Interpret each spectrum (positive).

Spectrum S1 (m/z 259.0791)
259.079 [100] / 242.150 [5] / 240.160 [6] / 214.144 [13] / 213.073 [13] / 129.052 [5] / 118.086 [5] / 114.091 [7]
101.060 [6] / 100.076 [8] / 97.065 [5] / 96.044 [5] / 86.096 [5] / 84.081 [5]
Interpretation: Precursor loses CH2O2 to 213.073. Fragments with one fitting formula: 101.060 C5H9O2+, 100.076 C5H10NO+, 97.065 C6H9O+, 96.044 C5H6NO+, 84.081 C5H10N+. Possible markers: 84.081 (lysine or pipecolate immonium). It comes off at 33 s.

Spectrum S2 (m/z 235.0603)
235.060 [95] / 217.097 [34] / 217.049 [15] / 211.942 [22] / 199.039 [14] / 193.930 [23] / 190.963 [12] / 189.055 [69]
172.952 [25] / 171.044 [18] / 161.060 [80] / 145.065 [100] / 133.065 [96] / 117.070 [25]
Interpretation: Ion C12H11O5+, likely [M+H]+ of C12H10O5; structure open. It comes off at 38 s.
Peak formulas, by exact mass: 117.070 C9H9+; 133.065 C9H9O+; 145.065 C10H9O+ (C2H2O4 lost); 161.060 C10H9O2+ (C2H2O3 lost); 171.044 C11H7O2+ (CH2O2 + H2O lost); 189.055 C11H9O3+ (CH2O2 lost); 199.039 C12H7O3+ (2 H2O lost); 217.049 C12H9O4+ (H2O lost); 235.060 precursor

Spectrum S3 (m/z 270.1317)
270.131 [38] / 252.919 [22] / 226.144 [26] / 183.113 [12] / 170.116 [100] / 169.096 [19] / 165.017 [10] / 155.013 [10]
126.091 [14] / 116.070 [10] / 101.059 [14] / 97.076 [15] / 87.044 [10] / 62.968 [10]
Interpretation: Ion C11H21NNaO5+, likely [M+Na]+ of C11H21NO5; structure open. This ion alone may not settle the call. It comes off at 40 s.
Peak formulas, by exact mass: 87.044 C4H7O2+; 101.059 C5H9O2+; 116.070 C5H10NO2+; 126.091 C7H12NO+; 170.116 C7H17NNaO2+; 270.131 precursor

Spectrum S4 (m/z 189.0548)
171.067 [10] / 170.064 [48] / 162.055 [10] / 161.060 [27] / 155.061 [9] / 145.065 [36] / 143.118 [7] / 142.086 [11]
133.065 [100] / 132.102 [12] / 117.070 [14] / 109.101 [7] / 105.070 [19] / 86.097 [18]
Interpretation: Precursor loses CO to 161.060, CO2 to 145.065. Fragments with one fitting formula: 142.086 C7H12NO2+, 117.070 C9H9+. It comes off at 40 s.

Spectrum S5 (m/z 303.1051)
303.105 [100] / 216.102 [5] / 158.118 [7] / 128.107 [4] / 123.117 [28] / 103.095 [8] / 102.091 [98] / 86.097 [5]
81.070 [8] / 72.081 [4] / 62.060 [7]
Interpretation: Fragments with one fitting formula: 123.117 C9H15+, 102.091 C5H12NO+, 86.097 C5H12N+, 81.070 C6H9+, 62.060 C2H8NO+. It comes off at 42 s.

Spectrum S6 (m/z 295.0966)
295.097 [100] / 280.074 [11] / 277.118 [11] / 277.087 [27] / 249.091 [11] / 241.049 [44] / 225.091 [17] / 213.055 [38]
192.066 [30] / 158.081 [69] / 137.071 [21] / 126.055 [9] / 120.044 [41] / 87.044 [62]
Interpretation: Ion formula probably C18H15O4+. It comes off at 46 s.
Possible structures for C18H14O4 [M+H]+ (probability): C=C(C)C1Cc2c(ccc3c(=O)c4cccc(O)c4oc23)O1 8%; Dehydrocycloguanandin, CC1(C)C=Cc2ccc3c(=O)c4c(O)cccc4oc3c2O1 6%; not listed 86%
Peak formulas, by exact mass: 87.044 C4H7O2+; 213.055 C13H9O3+ (C5H6O lost); 225.091 C15H13O2+ (C3H2O2 lost); 241.049 C14H9O4+ (C4H6 lost); 249.091 C17H13O2+ (CH2O2 lost); 277.087 C18H13O3+ (H2O lost); 280.074 C17H12O4+•; 295.097 precursor

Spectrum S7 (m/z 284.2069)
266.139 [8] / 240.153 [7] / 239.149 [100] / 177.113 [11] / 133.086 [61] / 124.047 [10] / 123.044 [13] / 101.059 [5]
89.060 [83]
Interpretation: Tentatively 3,6,9,12,15-Pentaoxaheptadecan-1-ol, CCOCCOCCOCCOCCOCCO (C12H26O6, [M+NH4]+). Likely class: Organooxygen compounds. It comes off at 47 s.
Possible structures for C12H26O6 [M+NH4]+ (probability): 3,6,9,12,15-Pentaoxaheptadecan-1-ol, CCOCCOCCOCCOCCOCCO 54%; not listed 46%
Peak formulas, by exact mass: 89.060 C4H9O2+; 101.059 C5H9O2+; 123.044 C7H7O2+; 133.086 C6H13O3+; 239.149 C10H23O6+ (C2H7N lost)

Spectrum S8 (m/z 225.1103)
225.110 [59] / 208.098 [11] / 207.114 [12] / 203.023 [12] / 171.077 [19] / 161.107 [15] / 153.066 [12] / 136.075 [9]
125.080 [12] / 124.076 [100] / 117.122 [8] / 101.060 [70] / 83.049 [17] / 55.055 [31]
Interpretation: Fragments with one fitting formula: 171.077 C7H11N2O3+, 161.107 C10H13N2+, 153.066 C7H9N2O2+, 101.060 C5H9O2+, 83.049 C5H7O+, 55.055 C4H7+. It comes off at 48 s.

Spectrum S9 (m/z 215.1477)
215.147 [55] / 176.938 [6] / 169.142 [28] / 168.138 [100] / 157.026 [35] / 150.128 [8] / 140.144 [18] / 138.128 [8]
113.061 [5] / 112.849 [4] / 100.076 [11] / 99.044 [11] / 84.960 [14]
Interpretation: No annotation. It comes off at 67 s.

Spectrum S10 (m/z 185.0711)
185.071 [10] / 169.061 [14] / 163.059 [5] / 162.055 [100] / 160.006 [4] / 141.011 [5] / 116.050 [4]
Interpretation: Ion formula probably C11H9N2O+. This ion alone may not settle the call. Some main peaks are unassigned, so the spectrum may be mixed. It comes off at 69 s.

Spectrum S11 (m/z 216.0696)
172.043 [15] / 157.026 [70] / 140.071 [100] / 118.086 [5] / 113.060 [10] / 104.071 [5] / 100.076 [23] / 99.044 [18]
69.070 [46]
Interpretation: Fragments with one fitting formula: 140.071 C7H10NO2+, 113.060 C6H9O2+, 100.076 C5H10NO+, 99.044 C5H7O2+, 69.070 C5H9+. It comes off at 72 s.

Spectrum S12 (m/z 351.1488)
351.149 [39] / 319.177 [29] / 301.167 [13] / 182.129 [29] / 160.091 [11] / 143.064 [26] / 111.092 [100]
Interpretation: Candidate ion formulas, none certain: C16H23N4O3S+ 0.89. Top candidate: [M+H]+ of C16H22N4O3S. If C16H23N4O3S+: fragment formulas: 319.177 C16H23N4O3+, 301.167 C16H21N4O2+, 182.129 C9H16N3O+, 160.091 C6H14N3S+, 143.064 C6H11N2S+, 111.092 C6H11N2+. It comes off at 75 s.

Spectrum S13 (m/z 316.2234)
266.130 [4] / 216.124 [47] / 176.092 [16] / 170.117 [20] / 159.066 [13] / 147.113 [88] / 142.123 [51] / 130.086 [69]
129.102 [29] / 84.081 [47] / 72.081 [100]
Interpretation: Candidate ion formulas, none certain: C15H30N3O4+ 0.81. Top candidate: [M+H]+ of C15H29N3O4. If C15H30N3O4+: fragment formulas: 216.124 C10H18NO4+, 176.092 C7H14NO4+, 170.117 C9H16NO2+, 159.066 C7H11O4+, 147.113 C6H15N2O2+, 142.123 C8H16NO+, 130.086 C6H12NO2+, 129.102 C6H13N2O+, 84.081 C5H10N+, 72.081 C4H10N+. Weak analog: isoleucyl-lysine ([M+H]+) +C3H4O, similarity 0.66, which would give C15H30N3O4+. It comes off at 84 s.

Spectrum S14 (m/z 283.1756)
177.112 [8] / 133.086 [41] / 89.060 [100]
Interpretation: Likely Hexaethylene glycol, OCCOCCOCCOCCOCCOCCO (C12H26O7, [M+H]+). It comes off at 86 s.
Possible structures for C12H26O7 [M+H]+ (probability): Hexaethylene glycol, OCCOCCOCCOCCOCCOCCO 83%; not listed 17%
Peak formulas, by exact mass: 89.060 C4H9O2+ from *CCOCCO; 133.086 C6H13O3+ from *CCOCCOCCO; 177.112 C8H17O4+ from *CCOCCOCCOCCO

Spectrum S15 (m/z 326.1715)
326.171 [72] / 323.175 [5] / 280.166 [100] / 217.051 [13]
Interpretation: Ion formula probably C15H24N3O5+. It comes off at 100 s.
Peak formulas, by exact mass: 280.166 C14H22N3O3+ (CH2O2 lost); 326.171 precursor

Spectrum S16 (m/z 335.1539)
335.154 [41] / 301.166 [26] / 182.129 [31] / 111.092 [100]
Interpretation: Precursor loses H2S to 301.166. Candidate ion formulas, none certain: C16H23N4O2S+ 0.79. Top candidate: [M+H]+ of C16H22N4O2S. If C16H23N4O2S+: assigned ions: 301.166 C16H21N4O2+, 182.129 C9H16N3O+, 111.092 C6H11N2+. It comes off at 115 s.

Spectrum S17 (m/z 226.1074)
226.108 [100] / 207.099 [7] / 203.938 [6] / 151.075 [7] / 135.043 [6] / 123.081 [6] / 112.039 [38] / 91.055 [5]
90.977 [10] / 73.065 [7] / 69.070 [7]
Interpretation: Ion formula probably C11H16NO4+. It comes off at 122 s.
Possible structures for C11H15NO4 [M+H]+ (probability): CC(O)C(=O)C(C)(C)Oc1ccc(C=N)o1 12%; not listed 88%
Peak formulas, by exact mass: 69.070 C5H9+; 73.065 C4H9O+; 91.055 C7H7+; 112.039 C5H6NO2+; 123.081 C8H11O+; 135.043 C8H7O2+ (C3H9NO2 lost); 151.075 C9H11O2+ (C2H5NO2 lost); 226.108 precursor

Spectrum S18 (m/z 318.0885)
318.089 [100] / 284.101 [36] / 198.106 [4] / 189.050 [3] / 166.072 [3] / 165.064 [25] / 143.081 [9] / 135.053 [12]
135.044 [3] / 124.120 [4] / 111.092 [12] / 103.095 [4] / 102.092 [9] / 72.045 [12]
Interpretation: Precursor loses H2S to 284.101. Fragments with one fitting formula: 143.081 C6H11N2O2+, 111.092 C6H11N2+, 102.092 C5H12NO+, 72.045 C3H6NO+. It comes off at 125 s.

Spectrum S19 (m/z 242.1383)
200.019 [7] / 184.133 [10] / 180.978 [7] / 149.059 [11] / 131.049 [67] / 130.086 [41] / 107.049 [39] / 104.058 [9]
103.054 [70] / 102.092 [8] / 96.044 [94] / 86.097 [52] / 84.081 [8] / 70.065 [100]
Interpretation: Candidate ion formulas, none certain: C12H20NO4+ 0.51. If C12H20NO4+: main product ions: 184.133 C10H18NO2+, 149.059 C9H9O2+, 131.049 C9H7O+, 130.086 C6H12NO2+, 107.049 C7H7O+, 103.054 C8H7+, 102.092 C5H12NO+, 96.044 C5H6NO+, 86.097 C5H12N+, 84.081 C5H10N+, 70.065 C4H8N+. It comes off at 127 s.

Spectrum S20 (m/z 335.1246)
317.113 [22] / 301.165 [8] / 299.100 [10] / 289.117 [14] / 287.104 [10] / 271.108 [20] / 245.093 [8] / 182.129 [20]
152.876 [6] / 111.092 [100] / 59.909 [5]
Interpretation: Ion formula probably C16H19N2O6+. This scan alone may not settle the call. It comes off at 135 s.
Peak formulas, by exact mass: 111.092 C6H11N2+; 245.093 C13H13N2O3+ (C3H6O3 lost); 271.108 C15H15N2O3+ (CH2O2 + H2O lost); 287.104 C15H15N2O4+ (CH4O2 lost); 317.113 C16H17N2O5+ (H2O lost)

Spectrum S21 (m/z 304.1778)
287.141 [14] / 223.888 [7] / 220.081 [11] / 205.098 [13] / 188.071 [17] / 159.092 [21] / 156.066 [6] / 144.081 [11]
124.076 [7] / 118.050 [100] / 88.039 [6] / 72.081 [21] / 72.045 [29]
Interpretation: Ion formula probably C14H26NO6+. It comes off at 136 s.
Possible structures for C14H25NO6 [M+H]+ (probability): CC(C)(C)OC(=O)CN(CC(=O)O)CC(=O)OC(C)(C)C 23%; not listed 77%
Peak formulas, by exact mass: 72.045 C3H6NO+; 72.081 C4H10N+; 88.039 C3H6NO2+; 118.050 C4H8NO3+; 124.076 C7H10NO+; 144.081 C10H10N+; 156.066 C7H10NO3+; 188.071 C11H10NO2+; 220.081 C8H14NO6+ (C6H12 lost)

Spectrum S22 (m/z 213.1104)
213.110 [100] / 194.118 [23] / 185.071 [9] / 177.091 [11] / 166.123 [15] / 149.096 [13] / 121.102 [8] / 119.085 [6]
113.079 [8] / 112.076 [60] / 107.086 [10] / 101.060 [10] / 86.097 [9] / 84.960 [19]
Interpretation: Fragments with one fitting formula: 119.085 C9H11+, 107.086 C8H11+, 101.060 C5H9O2+. It comes off at 138 s.

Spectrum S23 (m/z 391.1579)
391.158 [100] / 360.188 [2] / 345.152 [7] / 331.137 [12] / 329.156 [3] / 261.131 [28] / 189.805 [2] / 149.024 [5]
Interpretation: Ion C15H28NaO10+, likely [M+Na]+ of C15H28O10; structure open. This scan alone may not settle the call. It comes off at 140 s.
Possible structures for C15H28O10 [M+Na]+ (probability): COC(=O)COCCOCCOCCOCCOCCOCC(=O)O 28%; not listed 72%
Peak formulas, by exact mass: 149.024 C8H5O3+; 261.131 C10H22NaO6+; 331.137 C13H24NaO8+ (C2H4O2 lost); 345.152 C14H26NaO8+ (CH2O2 lost); 391.158 precursor

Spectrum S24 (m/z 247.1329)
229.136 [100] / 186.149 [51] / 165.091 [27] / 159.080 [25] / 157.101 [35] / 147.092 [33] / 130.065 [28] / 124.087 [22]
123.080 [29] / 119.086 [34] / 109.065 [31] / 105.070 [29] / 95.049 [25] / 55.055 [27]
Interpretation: The ion is C15H19O3+. It comes off at 143 s.
Possible structures for C15H18O3 [M+H]+ (probability): C=C1C(=O)OC2CC(C)C3CC(=O)C(C)=C3CC12 7%; Leucodin, CC1=CC(=O)C2=C(C)CCC3C(C)C(=O)OC3C12 5%; not listed 88%
Peak formulas, by exact mass: 55.055 C4H7+; 95.049 C6H7O+; 105.070 C8H9+; 109.065 C7H9O+; 119.086 C9H11+; 123.080 C8H11O+; 157.101 C12H13+ (C3H6O3 lost); 159.080 C11H11O+ (C4H8O2 lost); 165.091 C10H13O2+ (C5H6O lost)

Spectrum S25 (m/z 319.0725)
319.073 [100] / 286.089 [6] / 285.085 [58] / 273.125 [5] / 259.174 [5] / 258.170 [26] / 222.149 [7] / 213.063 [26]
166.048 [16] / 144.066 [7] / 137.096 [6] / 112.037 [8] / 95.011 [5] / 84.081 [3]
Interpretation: Ion formula probably C13H16N2NaO4S+. It comes off at 149 s.
Peak formulas, by exact mass: 84.081 C5H10N+; 95.011 C3H4NaO2+; 112.037 C3H7NNaO2+; 137.096 C9H13O+; 144.066 C6H10NO3+; 166.048 C6H9NNaO3+; 213.063 C10H10N2NaO2+; 285.085 C13H14N2NaO4+ (H2S lost); 319.073 precursor

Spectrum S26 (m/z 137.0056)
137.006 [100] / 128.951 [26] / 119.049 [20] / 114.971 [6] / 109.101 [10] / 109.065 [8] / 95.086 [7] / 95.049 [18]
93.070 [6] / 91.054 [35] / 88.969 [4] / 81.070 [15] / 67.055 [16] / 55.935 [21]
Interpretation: Unassigned. It comes off at 149 s.

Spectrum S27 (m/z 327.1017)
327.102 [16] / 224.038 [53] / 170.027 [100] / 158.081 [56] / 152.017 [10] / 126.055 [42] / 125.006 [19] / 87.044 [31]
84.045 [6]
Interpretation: Fragments with one fitting formula: 158.081 C7H12NO3+, 126.055 C6H8NO2+, 87.044 C4H7O2+, 84.045 C4H6NO+. Candidate ion formulas, none certain: C14H19N2O5S+ 0.17. It comes off at 150 s.

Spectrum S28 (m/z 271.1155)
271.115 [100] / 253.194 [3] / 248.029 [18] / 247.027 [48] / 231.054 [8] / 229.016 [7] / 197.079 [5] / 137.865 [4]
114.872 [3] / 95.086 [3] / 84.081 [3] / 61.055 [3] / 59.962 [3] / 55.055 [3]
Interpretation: Fragments with one fitting formula: 95.086 C7H11+, 84.081 C5H10N+, 55.055 C4H7+. It comes off at 160 s.

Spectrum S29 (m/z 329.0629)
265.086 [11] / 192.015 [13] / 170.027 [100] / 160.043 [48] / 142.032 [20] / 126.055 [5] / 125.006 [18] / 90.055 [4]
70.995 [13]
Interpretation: Candidate ion formulas, none certain: C13H17N2O4S2+ 0.70. Top candidate: [M+H]+ of C13H16N2O4S2. If C13H17N2O4S2+: assigned ions: 192.015 C6H10NO2S2+, 170.027 C7H8NO2S+, 160.043 C6H10NO2S+, 142.032 C6H8NOS+, 126.055 C6H8NO2+, 125.006 C6H5OS+, 90.055 C3H8NO2+, 70.995 C3H3S+. It comes off at 165 s.

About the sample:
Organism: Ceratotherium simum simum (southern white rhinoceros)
Mass spectrometer: Q Exactive
Preparation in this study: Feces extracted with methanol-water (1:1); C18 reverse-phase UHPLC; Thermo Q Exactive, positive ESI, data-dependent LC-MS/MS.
Sample metadata: material: feces; setting: zoo; latitude and longitude as deposited: 32.88 N, 117.23 W; method: C18 reverse phase, positive ESI, Q Exactive; sex: female; health: healthy; extract: methanol-water (1:1)
Data set: SD Zoo - Rhino fecal samples 2019
MassIVE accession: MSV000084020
